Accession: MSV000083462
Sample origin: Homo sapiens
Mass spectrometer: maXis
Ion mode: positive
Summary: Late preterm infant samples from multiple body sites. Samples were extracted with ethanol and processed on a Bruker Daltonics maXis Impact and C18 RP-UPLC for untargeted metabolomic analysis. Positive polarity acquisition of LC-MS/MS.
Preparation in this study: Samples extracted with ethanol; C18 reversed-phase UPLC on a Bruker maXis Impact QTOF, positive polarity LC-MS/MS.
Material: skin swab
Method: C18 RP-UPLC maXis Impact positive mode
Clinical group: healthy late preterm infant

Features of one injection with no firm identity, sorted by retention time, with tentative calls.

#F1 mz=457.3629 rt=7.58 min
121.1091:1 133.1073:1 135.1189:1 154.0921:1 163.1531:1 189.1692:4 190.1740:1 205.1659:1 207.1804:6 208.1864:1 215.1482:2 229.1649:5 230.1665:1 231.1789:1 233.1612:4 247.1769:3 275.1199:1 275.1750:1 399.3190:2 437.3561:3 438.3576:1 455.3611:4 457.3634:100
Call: Precursor loses HF to 437.3561. Fragments with one fitting formula: 135.1189 C10H15+.

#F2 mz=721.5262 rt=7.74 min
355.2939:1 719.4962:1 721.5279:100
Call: Ion formula probably C40H74NaO9+. This ion alone may not settle the call.

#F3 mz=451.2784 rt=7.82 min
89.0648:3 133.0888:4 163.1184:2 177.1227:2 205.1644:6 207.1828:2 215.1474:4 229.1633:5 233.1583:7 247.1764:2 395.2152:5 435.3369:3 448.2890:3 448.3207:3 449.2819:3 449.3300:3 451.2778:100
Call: Ion formula probably C27H40NaO4+. This ion alone may not settle the call.

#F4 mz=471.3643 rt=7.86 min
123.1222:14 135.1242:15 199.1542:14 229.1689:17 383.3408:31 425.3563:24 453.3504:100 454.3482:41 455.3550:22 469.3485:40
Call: Precursor loses H2O to 453.3504, CH2O2 to 425.3563.

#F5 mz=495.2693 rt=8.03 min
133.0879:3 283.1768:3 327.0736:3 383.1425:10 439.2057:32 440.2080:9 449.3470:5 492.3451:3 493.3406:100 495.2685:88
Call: Ion formula C30H40O4P+; adduct and structure open. This scan alone may not settle the call.

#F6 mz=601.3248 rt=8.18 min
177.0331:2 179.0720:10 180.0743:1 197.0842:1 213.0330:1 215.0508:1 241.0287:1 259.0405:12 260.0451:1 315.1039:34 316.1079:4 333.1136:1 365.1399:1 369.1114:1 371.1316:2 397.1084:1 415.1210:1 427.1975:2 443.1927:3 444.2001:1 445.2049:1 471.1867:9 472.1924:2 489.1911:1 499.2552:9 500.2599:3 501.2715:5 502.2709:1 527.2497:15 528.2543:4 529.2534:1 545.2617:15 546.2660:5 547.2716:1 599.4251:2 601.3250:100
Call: Tentative formulas, best first: C30H49O12+ (score 0.11, explains 97%). Precursor loses C4H8 to 545.2617.

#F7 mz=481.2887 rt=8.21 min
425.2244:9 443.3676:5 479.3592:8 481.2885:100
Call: Ion formula probably C32H37N2O2+. This scan alone may not settle the call.

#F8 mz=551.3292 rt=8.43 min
337.1107:5 421.1924:3[C25H26FN2O3+] 449.2560:12 450.2672:3[C28H36NO4+] 451.2831:6[C29H39O4+] 477.2612:14[C29H34FN2O3+] 495.2648:8[C29H36FN2O4+] 548.3652:4 549.3171:12 549.4273:4 551.3313:100[C33H44FN2O4+ (precursor)]
Call: Likely formula C33H43FN2O4 ([M+H]+, ion C33H44FN2O4+). This scan alone may not settle the call.
Candidates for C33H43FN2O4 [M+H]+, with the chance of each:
Cc1nc2c(cc(C3CCC(C)(C)CC3)n2C)c(-c2cc(F)c3c(c2C)CCCO3)c1C(OC(C)(C)C)C(=O)O (0.27)
none of these (0.73)

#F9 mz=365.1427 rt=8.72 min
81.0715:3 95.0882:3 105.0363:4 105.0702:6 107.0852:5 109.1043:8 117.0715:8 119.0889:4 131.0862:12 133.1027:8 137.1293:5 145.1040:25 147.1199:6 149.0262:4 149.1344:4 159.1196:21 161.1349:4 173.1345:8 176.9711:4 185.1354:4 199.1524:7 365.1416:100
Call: Tentative formulas, best first: C19H25O5S+ (score 0.40, explains 83%). Fragments with one fitting formula: 149.1344 C11H17+, 81.0715 C6H9+.

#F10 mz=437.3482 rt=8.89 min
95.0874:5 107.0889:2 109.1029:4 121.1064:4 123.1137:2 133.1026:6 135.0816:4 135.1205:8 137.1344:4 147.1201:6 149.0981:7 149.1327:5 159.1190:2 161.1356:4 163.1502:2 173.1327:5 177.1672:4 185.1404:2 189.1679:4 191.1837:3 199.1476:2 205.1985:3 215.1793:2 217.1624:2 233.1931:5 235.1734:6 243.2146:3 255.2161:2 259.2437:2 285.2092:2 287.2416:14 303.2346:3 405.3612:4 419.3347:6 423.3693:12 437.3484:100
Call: Precursor loses H2O to 419.3347. Fragments with one fitting formula: 163.1502 C12H19+, 137.1344 C10H17+, 109.1029 C8H13+, 95.0874 C7H11+.

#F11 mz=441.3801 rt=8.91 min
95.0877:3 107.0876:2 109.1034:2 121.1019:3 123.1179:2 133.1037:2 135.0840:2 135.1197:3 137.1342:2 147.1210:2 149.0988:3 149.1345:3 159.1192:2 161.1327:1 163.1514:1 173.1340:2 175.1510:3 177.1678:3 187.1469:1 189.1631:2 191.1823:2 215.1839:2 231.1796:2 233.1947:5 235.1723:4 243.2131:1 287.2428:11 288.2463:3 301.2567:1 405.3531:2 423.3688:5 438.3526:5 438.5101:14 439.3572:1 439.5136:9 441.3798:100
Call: Precursor loses H2O to 423.3688. Fragments with one fitting formula: 149.1345 C11H17+, 137.1342 C10H17+, 123.1179 C9H15+, 107.0876 C8H11+.

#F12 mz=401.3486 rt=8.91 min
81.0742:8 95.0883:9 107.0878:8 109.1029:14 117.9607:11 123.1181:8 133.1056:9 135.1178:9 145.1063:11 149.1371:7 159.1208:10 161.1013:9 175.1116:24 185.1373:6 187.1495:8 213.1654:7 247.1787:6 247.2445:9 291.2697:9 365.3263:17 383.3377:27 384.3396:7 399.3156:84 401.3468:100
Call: Precursor loses H2O to 383.3377, 2 H2O to 365.3263. Fragments with one fitting formula: 135.1178 C10H15+, 123.1181 C9H15+, 109.1029 C8H13+.

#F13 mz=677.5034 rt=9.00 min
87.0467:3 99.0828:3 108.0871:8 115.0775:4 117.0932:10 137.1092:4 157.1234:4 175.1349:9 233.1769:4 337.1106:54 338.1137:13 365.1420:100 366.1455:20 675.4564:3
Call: Ion formula probably C37H70N2NaO7+. This scan alone may not settle the call.

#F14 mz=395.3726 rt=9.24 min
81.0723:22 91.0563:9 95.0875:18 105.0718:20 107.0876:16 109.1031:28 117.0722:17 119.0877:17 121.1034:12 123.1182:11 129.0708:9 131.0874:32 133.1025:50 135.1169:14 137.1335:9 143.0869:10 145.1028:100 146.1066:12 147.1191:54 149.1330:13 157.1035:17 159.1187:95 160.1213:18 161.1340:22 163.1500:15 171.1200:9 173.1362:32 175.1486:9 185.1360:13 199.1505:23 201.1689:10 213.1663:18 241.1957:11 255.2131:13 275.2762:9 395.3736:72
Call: Fragments with one fitting formula: 163.1500 C12H19+, 137.1335 C10H17+, 123.1182 C9H15+, 109.1031 C8H13+, 107.0876 C8H11+, 95.0875 C7H11+.

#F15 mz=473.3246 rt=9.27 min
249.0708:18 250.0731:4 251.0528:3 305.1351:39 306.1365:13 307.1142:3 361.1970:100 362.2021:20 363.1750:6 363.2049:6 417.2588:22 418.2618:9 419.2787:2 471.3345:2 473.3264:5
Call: Tentative formulas, best first: C24H45N2O7+ (score 0.08, explains 70%). Precursor loses C4H8 to 417.2588.

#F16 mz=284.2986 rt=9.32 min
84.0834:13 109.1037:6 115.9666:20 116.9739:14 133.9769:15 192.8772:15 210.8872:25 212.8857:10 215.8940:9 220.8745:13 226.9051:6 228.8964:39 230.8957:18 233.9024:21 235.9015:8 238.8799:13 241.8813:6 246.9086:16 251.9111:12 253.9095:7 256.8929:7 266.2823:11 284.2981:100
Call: Reads as inorganic or metal-containing ion.
